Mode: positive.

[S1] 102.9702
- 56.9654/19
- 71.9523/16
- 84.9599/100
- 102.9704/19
Reads as inorganic or metal-containing ion. (p = 0.80). It comes off at 7.5 min.

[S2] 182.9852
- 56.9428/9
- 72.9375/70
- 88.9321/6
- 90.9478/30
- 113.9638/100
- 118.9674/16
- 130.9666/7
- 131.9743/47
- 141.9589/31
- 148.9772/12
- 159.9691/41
Reads as inorganic or metal-containing ion. (p = 0.80). It comes off at 7.3 min.

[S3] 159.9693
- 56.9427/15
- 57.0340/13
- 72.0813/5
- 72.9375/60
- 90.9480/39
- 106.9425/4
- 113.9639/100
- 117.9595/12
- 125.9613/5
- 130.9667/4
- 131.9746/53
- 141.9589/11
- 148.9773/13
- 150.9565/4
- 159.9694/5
Reads as inorganic or metal-containing ion. (p = 0.80). It comes off at 7.1 min.

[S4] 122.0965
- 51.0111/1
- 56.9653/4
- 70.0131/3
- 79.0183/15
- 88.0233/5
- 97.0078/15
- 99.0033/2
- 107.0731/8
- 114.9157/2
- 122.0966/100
Composition C8H12N+; not identified further. It comes off at 7.7 min.

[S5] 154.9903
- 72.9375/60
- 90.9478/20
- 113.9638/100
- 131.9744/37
Reads as inorganic or metal-containing ion. (p = 0.80). It comes off at 7.5 min.

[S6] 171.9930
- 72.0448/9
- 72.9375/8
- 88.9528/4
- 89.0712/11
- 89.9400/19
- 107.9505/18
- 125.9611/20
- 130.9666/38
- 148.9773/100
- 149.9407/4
Reads as inorganic or metal-containing ion. (p = 0.80). It comes off at 7.6 min.

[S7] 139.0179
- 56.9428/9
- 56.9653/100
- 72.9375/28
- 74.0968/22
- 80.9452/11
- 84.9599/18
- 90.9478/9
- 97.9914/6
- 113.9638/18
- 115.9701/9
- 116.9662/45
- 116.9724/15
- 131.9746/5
Reads as inorganic or metal-containing ion. (p = 0.80). It comes off at 7.3 min.

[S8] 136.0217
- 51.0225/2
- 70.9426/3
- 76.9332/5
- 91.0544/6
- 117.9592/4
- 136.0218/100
Reads as inorganic or metal-containing ion. A better scan would help confirm this. (p = 0.77). It comes off at 7.0 min.

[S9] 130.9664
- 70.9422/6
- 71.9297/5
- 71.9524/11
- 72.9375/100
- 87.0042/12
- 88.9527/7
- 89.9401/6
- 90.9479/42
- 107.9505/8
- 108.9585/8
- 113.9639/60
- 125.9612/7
Reads as inorganic or metal-containing ion. (p = 0.80). It comes off at 7.4 min.

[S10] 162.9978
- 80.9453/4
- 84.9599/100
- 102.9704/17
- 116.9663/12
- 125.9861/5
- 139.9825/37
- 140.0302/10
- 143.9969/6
Reads as inorganic or metal-containing ion. (p = 0.80). It comes off at 7.1 min.

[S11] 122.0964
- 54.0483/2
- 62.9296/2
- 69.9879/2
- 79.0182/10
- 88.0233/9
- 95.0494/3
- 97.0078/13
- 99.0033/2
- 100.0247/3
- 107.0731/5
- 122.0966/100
Composition C8H12N+; not identified further. It comes off at 7.2 min.

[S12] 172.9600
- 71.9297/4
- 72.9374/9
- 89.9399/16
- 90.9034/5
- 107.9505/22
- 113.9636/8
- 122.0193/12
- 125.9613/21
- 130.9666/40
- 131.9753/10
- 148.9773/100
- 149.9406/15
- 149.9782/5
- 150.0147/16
Reads as inorganic or metal-containing ion. (p = 0.80). It comes off at 7.2 min.

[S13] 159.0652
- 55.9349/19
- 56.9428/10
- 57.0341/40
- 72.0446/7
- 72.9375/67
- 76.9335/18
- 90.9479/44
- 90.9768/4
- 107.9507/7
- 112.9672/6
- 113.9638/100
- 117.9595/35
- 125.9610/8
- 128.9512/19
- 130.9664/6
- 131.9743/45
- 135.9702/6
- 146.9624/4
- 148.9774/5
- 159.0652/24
Tentative composition C7H11O4+. The call may need more than this one scan. Some main peaks are unassigned, so the spectrum may be mixed. It comes off at 7.6 min.

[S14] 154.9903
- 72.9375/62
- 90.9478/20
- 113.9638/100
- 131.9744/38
Reads as inorganic or metal-containing ion. (p = 0.80). It comes off at 7.0 min.

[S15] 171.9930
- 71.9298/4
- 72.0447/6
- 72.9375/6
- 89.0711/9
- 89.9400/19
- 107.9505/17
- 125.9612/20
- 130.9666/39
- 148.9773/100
Reads as inorganic or metal-containing ion. (p = 0.80). It comes off at 7.1 min.

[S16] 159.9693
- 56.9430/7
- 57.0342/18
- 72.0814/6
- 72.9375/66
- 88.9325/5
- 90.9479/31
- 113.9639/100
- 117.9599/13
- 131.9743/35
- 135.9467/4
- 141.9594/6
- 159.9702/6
Reads as inorganic or metal-containing ion. (p = 0.80). It comes off at 7.7 min.

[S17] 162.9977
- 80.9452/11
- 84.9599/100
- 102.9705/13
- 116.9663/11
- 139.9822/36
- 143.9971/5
Reads as inorganic or metal-containing ion. (p = 0.80). It comes off at 7.6 min.

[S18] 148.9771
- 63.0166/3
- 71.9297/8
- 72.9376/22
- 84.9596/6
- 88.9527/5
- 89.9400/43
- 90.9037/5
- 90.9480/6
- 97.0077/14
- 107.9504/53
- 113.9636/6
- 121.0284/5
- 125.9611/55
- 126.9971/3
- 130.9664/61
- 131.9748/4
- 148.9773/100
Reads as inorganic or metal-containing ion. (p = 0.80). It comes off at 7.5 min.

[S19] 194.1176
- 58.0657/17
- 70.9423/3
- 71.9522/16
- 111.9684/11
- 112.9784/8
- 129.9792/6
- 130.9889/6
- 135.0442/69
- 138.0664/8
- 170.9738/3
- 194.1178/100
Tentatively (4-carboxyphenyl)methyl-trimethylazanium, C[N+](C)(C)Cc1ccc(C(=O)O)cc1 or a related isomer (C11H16NO2, [M]+). (p = 0.51). It comes off at 7.4 min.
Ranked candidates for C11H16NO2 [M]+: (4-carboxyphenyl)methyl-trimethylazanium, C[N+](C)(C)Cc1ccc(C(=O)O)cc1, p=30%; (3-carboxyphenyl)methyl-trimethylazanium, C[N+](C)(C)Cc1cccc(C(=O)O)c1, p=3%; not listed, p=67%
Peaks: 194.1178 C11H16NO2+ precursor; 135.0442 C8H7O2+ (C3H9N lost); 58.0657 C3H8N+

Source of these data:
Acquired on: Q Exactive
Sample metadata: run type: blank
Project: ONR Primary - Rat - fecal
